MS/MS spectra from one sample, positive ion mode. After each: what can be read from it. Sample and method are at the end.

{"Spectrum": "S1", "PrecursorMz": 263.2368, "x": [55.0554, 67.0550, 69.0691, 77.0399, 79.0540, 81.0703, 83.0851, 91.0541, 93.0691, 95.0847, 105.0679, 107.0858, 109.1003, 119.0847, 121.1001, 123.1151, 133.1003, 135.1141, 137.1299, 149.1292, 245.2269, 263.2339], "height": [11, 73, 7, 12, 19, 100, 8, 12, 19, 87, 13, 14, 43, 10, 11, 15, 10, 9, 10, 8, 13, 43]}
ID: The ion is C18H31O+. Estimated probability 1.00. Retention 8.3 min.
Annotated peaks: 55.0554 C4H7+ | 67.0550 C5H7+ loss of C13H24O | 69.0691 C5H9+ loss of C13H22O | 79.0540 C6H7+ loss of C12H24O | 81.0703 C6H9+ loss of C12H22O | 83.0851 C6H11+ loss of C12H20O | 91.0541 C7H7+ loss of C11H24O | 93.0691 C7H9+ loss of C11H22O | 95.0847 C7H11+ loss of C11H20O | 107.0858 C8H11+ loss of C10H20O | 109.1003 C8H13+ loss of C10H18O | 119.0847 C9H11+ loss of C9H20O | 133.1003 C10H13+ loss of C8H18O | 245.2269 C18H29+ loss of H2O

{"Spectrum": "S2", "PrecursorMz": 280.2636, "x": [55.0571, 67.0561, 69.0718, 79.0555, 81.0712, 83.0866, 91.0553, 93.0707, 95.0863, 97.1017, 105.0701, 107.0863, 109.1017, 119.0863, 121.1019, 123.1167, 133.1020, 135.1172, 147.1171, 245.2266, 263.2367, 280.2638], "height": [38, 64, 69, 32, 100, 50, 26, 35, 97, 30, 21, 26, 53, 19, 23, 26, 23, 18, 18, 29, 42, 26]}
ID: The ion is C18H34NO+. Estimated probability 1.00. Retention 8.3 min.
Annotated peaks: 83.0866 C6H11+ loss of C12H23NO | 91.0553 C7H7+ loss of C11H27NO | 93.0707 C7H9+ loss of C11H25NO | 95.0863 C7H11+ loss of C11H23NO | 97.1017 C7H13+ loss of C11H21NO | 105.0701 C8H9+ loss of C10H25NO | 107.0863 C8H11+ loss of C10H23NO | 109.1017 C8H13+ loss of C10H21NO | 119.0863 C9H11+ loss of C9H23NO | 121.1019 C9H13+ loss of C9H21NO | 123.1167 C9H15+ loss of C9H19NO | 133.1020 C10H13+ loss of C8H21NO | 135.1172 C10H15+ loss of C8H19NO | 147.1171 C11H15+ loss of C7H19NO | 245.2266 C18H29+ loss of H2O + NH3 | 263.2367 C18H31O+ loss of NH3 | 280.2638 C18H34NO+ (precursor)

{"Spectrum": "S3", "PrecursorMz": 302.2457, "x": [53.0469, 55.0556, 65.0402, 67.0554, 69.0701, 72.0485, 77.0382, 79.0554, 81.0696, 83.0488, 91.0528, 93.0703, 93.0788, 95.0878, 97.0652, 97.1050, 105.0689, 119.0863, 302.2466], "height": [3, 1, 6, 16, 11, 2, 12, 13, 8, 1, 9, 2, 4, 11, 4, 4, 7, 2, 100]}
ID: The ion is C18H33NNaO+. Another ion of the same compound would help confirm this. Estimated probability 0.98. Retention 8.3 min.
Annotated peaks: 69.0701 C5H9+ | 77.0382 C6H5+ | 79.0554 C6H7+ | 81.0696 C6H9+ | 83.0488 C5H7O+ | 93.0703 C7H9+ | 97.0652 C6H9O+ | 105.0689 C8H9+ loss of C10H24NNaO | 119.0863 C9H11+ loss of C9H22NNaO | 302.2466 C18H33NNaO+ (precursor)

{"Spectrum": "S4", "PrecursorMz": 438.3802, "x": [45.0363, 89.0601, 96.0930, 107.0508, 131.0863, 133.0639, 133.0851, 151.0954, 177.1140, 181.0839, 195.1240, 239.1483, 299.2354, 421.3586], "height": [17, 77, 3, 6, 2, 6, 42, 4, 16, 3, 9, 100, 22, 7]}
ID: Likely formula C23H48O6 ([M+NH4]+, ion C23H52NO6+). Estimated probability 0.86. Retention 8.3 min.
Possible structures for C23H48O6 [M+NH4]+ (probability): 0.20 2-[2-[2-[2-(2-tridecoxyethoxy)ethoxy]ethoxy]ethoxy]ethanol, CCCCCCCCCCCCCOCCOCCOCCOCCOCCO | 0.11 CCCCCCCCCCCC(C)OCCOCCOCCOCCOCCO (in silico) | 0.69 other
Annotated peaks: 133.0639 C9H9O+ | 195.1240 C8H19O5+ | 239.1483 C10H23O6+ loss of C13H29N

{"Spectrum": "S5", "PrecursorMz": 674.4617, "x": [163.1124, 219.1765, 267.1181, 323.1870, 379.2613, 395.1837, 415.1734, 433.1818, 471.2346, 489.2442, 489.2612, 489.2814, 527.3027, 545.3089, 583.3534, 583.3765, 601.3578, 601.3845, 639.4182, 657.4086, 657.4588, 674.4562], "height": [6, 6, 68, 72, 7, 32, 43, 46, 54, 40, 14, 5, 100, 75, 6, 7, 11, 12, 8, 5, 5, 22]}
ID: The ion is C39H64NO8+. A better scan would help confirm this. Retention 8.4 min.

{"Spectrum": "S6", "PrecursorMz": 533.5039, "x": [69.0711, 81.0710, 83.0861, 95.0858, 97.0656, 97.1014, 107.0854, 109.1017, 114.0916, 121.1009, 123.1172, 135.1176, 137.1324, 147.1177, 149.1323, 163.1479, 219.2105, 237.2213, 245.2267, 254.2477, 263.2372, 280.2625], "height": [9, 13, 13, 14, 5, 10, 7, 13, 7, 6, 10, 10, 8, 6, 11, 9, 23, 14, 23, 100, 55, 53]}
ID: Tentative formulas, best first: C34H65N2O2+ (score 0.65, explains 100%). If C34H65N2O2+: main product ions: 280.2625 C18H34NO+, 263.2372 C18H31O+, 254.2477 C16H32NO+, 245.2267 C18H29+, 237.2213 C16H29O+, 219.2105 C16H27+, 163.1479 C12H19+, 149.1323 C11H17+, 147.1177 C11H15+, 137.1324 C10H17+, 135.1176 C10H15+, 123.1172 C9H15+, 121.1009 C9H13+, 114.0916 C6H12NO+, 109.1017 C8H13+, 107.0854 C8H11+, 97.1014 C7H13+, 97.0656 C6H9O+, 95.0858 C7H11+, 83.0861 C6H11+, 81.0710 C6H9+, 69.0711 C5H9+. Retention 8.3 min.

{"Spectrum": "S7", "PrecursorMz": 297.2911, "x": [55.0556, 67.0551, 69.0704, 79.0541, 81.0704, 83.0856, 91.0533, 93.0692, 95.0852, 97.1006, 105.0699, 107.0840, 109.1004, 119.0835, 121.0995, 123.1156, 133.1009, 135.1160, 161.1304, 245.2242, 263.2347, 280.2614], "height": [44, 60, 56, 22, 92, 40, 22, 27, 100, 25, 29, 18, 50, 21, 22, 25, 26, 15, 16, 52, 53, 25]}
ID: Tentative composition C18H37N2O+. Estimated probability 0.86. Retention 8.3 min.
Annotated peaks: 67.0551 C5H7+ | 69.0704 C5H9+ | 79.0541 C6H7+ | 81.0704 C6H9+ | 83.0856 C6H11+ | 91.0533 C7H7+ | 93.0692 C7H9+ | 95.0852 C7H11+ | 97.1006 C7H13+ | 105.0699 C8H9+ loss of C10H28N2O | 109.1004 C8H13+ loss of C10H24N2O | 133.1009 C10H13+ loss of C8H24N2O | 135.1160 C10H15+ loss of C8H22N2O

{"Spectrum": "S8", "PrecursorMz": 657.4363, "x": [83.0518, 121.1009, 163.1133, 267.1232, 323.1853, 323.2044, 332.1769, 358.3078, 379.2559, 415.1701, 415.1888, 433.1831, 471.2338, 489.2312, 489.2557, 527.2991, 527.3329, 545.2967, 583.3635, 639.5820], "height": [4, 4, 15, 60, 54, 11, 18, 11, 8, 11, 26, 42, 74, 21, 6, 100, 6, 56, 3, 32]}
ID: Tentative composition C39H61O8+. Another ion of the same compound would help confirm this. Retention 8.3 min.

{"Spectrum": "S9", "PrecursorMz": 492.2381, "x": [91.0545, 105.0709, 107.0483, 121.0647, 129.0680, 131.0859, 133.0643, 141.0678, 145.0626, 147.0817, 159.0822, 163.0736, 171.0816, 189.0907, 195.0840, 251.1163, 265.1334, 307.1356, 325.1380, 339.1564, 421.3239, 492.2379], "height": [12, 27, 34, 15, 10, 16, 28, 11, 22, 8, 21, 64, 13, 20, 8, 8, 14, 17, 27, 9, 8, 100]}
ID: Low-mass fragments fit 131.0859 C10H11+, 105.0709 C8H9+, 91.0545 C7H7+. Tentative formulas, best first: C21H38N3O8S+ (score 0.08, explains 89%). Retention 8.3 min.

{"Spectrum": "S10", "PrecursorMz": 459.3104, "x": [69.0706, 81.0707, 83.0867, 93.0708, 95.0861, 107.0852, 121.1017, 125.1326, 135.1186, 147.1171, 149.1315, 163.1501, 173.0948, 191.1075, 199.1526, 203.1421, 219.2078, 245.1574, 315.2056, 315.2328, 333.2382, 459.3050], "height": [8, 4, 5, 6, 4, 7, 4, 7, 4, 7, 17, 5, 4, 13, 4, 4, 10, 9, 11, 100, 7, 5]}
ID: [M+H]+ of C28H42O5; a weak lead is Chaxine B, CC(C)C(C)C=CC(C)C1CCC2C(=CC(=O)OC3(C)CCC(O)CC3=O)C(=O)CCC21C or something close to it. Likely class: Prenol lipids. Estimated probability 0.50. Retention 8.3 min.
Possible structures for C28H42O5 [M+H]+ (probability): 0.41 Chaxine B, CC(C)C(C)C=CC(C)C1CCC2C(=CC(=O)OC3(C)CCC(O)CC3=O)C(=O)CCC21C | 0.16 CC(C)C(C)C=CC(C)C1CCC2C(=CC(=O)OC3CCC(C)(O)C(=O)C3)C(=O)CCC21C | 0.43 other
Annotated peaks: 69.0706 C5H9+ | 83.0867 C6H11+ | 93.0708 C7H9+ | 107.0852 C8H11+ | 121.1017 C9H13+ | 125.1326 C9H17+ | 147.1171 C11H15+ | 149.1315 C11H17+ | 191.1075 C12H15O2+ | 315.2328 C21H31O2+ loss of C7H12O3

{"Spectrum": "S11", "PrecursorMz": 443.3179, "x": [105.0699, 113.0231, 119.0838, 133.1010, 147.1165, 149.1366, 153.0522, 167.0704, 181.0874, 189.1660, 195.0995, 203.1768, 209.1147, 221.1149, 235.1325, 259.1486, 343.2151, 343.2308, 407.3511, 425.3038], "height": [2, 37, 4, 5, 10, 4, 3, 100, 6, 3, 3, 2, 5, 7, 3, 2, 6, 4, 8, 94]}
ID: [M+H]+ of C28H42O4; a weak lead is C=C1CCC2C(C)(CCC=C(C)C)C(O)CCC2(C)C1Cc1c(OC)oc(C)c(C)c1=O or something close to it. Likely class: Prenol lipids. Estimated probability 0.51. Retention 8.3 min.
Possible structures for C28H42O4 [M+H]+ (probability): 0.38 C=C1CCC2C(C)(CCC=C(C)C)C(O)CCC2(C)C1Cc1c(OC)oc(C)c(C)c1=O | 0.62 other
Annotated peaks: 113.0231 C5H5O3+ | 133.1010 C10H13+ | 147.1165 C11H15+ | 167.0704 C9H11O3+ | 425.3038 C28H41O3+ loss of H2O

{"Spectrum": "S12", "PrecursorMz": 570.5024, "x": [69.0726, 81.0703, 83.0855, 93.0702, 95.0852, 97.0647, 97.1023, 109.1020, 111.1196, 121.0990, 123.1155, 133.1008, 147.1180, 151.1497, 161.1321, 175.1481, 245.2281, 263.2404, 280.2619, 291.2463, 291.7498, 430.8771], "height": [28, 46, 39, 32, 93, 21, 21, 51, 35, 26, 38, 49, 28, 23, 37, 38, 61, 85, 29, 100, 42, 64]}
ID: Low-mass fragments fit 161.1321 C12H17+, 147.1180 C11H15+, 133.1008 C10H13+, 109.1020 C8H13+, 97.1023 C7H13+, 95.0852 C7H11+, 93.0702 C7H9+, 83.0855 C6H11+, 81.0703 C6H9+. Retention 8.3 min.

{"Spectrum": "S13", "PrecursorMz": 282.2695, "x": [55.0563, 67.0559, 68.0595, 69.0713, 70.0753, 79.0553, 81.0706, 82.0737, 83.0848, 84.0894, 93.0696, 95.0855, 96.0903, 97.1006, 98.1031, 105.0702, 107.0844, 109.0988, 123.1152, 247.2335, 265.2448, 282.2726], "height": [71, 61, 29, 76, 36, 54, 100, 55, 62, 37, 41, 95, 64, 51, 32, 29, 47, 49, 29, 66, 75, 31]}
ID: Tentative composition C18H34NO+. The selected precursor is its M+2 isotope peak. Retention 8.3 min.

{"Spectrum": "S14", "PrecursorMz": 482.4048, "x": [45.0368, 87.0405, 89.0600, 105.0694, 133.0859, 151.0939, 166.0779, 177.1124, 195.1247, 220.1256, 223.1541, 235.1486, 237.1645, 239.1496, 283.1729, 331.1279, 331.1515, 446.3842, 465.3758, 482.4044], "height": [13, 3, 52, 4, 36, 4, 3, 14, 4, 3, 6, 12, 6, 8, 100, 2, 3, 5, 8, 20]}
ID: Likely formula C25H52O7 ([M+NH4]+, ion C25H56NO7+). Retention 8.3 min.

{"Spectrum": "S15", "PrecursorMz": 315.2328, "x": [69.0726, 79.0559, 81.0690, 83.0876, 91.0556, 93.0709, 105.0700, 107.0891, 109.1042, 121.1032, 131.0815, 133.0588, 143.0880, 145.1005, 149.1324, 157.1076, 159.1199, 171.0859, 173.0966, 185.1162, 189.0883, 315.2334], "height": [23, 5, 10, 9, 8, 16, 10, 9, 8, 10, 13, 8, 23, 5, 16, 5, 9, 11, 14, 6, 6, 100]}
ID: Tentative composition C21H31O2+. Retention 8.3 min.

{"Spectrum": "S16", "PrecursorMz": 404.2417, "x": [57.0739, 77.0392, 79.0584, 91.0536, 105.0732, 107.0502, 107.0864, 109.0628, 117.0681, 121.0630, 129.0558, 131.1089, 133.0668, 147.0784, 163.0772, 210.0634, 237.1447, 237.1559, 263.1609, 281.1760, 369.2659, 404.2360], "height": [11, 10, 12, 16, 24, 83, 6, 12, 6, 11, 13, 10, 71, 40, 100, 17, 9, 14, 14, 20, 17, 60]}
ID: Low-mass fragments fit 107.0864 C8H11+, 107.0502 C7H7O+, 91.0536 C7H7+, 77.0392 C6H5+. Retention 8.3 min.

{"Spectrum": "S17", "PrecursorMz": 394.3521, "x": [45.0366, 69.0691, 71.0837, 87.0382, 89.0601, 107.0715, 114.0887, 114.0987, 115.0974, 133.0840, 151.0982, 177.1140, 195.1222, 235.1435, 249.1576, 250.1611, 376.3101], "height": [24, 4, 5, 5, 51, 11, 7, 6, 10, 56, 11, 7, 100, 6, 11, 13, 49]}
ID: The ion is C21H48NO5+. A better scan would help confirm this. Retention 8.3 min.

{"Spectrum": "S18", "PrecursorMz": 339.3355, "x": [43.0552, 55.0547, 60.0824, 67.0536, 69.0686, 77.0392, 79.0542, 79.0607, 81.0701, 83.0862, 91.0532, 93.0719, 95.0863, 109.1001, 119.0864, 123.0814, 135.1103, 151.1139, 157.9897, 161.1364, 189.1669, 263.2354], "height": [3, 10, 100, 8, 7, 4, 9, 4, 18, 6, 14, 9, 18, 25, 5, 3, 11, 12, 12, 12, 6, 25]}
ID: Tentative composition C21H43N2O+. A better scan would help confirm this. Much of the strong signal is not assigned to this ion. Retention 8.3 min.

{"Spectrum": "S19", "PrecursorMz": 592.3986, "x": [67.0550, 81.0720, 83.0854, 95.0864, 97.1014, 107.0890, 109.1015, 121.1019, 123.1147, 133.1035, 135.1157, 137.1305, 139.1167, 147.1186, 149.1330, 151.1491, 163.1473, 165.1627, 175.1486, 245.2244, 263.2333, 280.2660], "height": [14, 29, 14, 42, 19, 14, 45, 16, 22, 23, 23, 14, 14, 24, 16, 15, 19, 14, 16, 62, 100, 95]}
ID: Low-mass fragments fit 151.1491 C11H19+, 149.1330 C11H17+, 121.1019 C9H13+, 109.1015 C8H13+, 97.1014 C7H13+, 95.0864 C7H11+, 83.0854 C6H11+, 67.0550 C5H7+. Retention 8.3 min.

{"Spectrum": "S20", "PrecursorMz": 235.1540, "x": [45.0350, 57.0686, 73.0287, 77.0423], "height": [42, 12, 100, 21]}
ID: Tentative composition C11H23O5+. Another ion of the same compound would help confirm this. Estimated probability 0.84. Retention 8.3 min.
Annotated peaks: 73.0287 C3H5O2+ loss of C8H18O3

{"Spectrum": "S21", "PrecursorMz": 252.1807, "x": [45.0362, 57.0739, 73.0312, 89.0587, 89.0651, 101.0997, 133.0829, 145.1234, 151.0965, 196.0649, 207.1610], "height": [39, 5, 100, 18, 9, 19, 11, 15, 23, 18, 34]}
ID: Low-mass fragments fit 145.1234 C8H17O2+, 89.0587 C4H9O2+. Retention 8.3 min.

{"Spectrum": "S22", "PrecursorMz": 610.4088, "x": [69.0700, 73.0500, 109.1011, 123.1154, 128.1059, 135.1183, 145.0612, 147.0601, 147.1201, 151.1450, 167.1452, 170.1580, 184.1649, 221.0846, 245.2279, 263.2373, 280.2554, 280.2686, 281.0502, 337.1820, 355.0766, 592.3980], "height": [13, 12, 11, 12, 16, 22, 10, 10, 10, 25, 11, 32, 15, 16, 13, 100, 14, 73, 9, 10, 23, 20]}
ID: Neutral losses: H2O to 592.3980. Low-mass fragments fit 109.1011 C8H13+, 69.0700 C5H9+. Retention 8.4 min.

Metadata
Source given for the study: unidentified soil organisms
Instrument: TripleTOF 5600
Study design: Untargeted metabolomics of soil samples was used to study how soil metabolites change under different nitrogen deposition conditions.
Method: positive mode, TripleTOF 5600
Material: soil
Title: Nitrogen deposition soil samples
